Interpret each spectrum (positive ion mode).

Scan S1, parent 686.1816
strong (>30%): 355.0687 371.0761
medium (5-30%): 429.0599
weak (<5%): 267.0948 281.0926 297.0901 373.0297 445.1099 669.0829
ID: Likely siloxane background ion. (p = 0.95). Eluted at 15.9 min.

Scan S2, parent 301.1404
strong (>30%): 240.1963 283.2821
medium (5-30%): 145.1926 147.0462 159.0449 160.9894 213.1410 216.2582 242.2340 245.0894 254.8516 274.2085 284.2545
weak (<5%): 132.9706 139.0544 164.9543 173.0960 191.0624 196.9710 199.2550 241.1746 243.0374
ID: Best ion formula, uncertain: C16H22NaO4+. A better scan would help confirm this. Much of the strong signal is not assigned to this ion. Eluted at 15.9 min.

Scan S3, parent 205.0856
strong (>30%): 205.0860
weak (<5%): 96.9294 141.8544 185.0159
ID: Best ion formula, uncertain: C12H13O3+. A better scan would help confirm this. Eluted at 16.0 min.

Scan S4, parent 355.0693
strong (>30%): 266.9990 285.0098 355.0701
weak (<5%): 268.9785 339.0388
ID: Likely siloxane background ion. (p = 0.95). Eluted at 16.0 min.

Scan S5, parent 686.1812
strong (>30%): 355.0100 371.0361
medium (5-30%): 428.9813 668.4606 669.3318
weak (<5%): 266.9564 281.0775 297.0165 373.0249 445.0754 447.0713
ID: Likely siloxane background ion. A better scan would help confirm this. (p = 0.93). Eluted at 16.1 min.

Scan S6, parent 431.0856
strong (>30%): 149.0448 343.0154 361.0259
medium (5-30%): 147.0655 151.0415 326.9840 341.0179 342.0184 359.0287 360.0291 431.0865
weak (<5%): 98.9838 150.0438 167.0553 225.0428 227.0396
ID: Likely metal adduct ion. (p = 0.54). Eluted at 16.2 min.

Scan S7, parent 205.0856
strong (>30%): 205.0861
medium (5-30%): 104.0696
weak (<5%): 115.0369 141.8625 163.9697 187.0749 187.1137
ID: Best ion formula, uncertain: C12H13O3+. A better scan would help confirm this. Eluted at 16.2 min.

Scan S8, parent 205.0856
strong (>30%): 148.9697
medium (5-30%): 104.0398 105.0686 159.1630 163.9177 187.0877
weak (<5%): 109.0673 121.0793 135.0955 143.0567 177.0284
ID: Best ion formula, uncertain: C12H13O3+. A better scan would help confirm this. Much of the strong signal is not assigned to this ion. Eluted at 16.2 min.

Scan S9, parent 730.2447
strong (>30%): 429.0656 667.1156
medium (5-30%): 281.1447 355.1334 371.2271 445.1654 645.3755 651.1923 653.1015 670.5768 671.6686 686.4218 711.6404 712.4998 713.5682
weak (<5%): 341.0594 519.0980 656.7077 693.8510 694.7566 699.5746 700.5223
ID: Likely siloxane background ion. A better scan would help confirm this. (p = 0.93). Eluted at 16.3 min.

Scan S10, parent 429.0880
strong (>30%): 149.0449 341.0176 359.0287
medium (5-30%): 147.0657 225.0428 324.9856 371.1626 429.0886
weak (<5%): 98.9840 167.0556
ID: Likely siloxane background ion. (p = 0.95). Eluted at 16.4 min.

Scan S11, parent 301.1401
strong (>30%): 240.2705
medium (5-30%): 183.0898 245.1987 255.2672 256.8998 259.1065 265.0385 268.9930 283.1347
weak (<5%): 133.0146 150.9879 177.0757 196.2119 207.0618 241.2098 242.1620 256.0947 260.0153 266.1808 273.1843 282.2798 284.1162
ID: Best ion formula, uncertain: C16H22NaO4+. A better scan would help confirm this. Eluted at 16.4 min.

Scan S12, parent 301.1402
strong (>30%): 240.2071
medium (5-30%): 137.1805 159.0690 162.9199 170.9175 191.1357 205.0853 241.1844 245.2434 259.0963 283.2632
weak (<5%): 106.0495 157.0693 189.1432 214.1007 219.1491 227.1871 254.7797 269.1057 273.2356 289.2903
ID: Best ion formula, uncertain: C16H22NaO4+. A better scan would help confirm this. Much of the strong signal is not assigned to this ion. Eluted at 16.6 min.

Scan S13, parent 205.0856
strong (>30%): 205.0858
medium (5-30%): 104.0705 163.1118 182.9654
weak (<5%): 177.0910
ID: Best ion formula, uncertain: C12H13O3+. A better scan would help confirm this. Eluted at 16.6 min.

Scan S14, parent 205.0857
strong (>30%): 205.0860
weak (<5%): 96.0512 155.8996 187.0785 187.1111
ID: Best ion formula, uncertain: C12H13O3+. A better scan would help confirm this. Eluted at 16.7 min.

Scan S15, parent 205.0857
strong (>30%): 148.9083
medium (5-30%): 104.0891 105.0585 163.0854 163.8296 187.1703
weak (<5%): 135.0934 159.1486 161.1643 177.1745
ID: Best ion formula, uncertain: C12H13O3+. A better scan would help confirm this. Much of the strong signal is not assigned to this ion. Eluted at 16.7 min.

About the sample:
Acquired on: LTQ Velos ETD
Run type: blank
Method: LC-MS/MS lipidomics positive mode
Data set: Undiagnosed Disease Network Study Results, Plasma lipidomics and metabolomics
